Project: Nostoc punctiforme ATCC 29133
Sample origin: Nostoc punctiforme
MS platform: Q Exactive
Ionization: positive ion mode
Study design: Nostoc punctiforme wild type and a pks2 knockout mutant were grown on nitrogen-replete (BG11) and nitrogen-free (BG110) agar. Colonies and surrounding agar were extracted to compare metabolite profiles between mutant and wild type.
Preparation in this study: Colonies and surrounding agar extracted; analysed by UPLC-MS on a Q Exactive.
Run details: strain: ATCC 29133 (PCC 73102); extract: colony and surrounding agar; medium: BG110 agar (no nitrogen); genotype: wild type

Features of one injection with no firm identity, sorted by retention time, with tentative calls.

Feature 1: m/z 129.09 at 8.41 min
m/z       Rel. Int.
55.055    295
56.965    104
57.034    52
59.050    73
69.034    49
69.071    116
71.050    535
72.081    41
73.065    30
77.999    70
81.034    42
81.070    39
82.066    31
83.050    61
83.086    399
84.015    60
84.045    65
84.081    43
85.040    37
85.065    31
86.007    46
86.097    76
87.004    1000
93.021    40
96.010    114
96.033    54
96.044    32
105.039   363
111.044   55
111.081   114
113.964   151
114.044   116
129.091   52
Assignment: By mass alone: 111.081 C7H11O+, 84.045 C4H6NO+, 83.086 C6H11+, 83.050 C5H7O+, 71.050 C4H7O+, 69.071 C5H9+, 59.050 C3H7O+, 57.034 C3H5O+, 55.055 C4H7+.

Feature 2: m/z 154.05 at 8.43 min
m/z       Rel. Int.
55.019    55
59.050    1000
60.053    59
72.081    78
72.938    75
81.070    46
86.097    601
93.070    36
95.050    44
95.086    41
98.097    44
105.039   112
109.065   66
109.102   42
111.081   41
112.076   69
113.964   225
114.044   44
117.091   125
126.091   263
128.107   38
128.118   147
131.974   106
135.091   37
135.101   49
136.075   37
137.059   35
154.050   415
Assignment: By mass alone: 59.050 C3H7O+, 55.019 C3H3O+.

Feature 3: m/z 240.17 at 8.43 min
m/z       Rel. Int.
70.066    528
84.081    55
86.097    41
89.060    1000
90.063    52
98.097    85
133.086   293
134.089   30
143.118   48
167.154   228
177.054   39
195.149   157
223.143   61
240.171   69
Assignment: By mass alone: 167.154 C10H19N2+, 98.097 C6H12N+, 89.060 C4H9O2+, 84.081 C5H10N+, 70.066 C4H8N+.
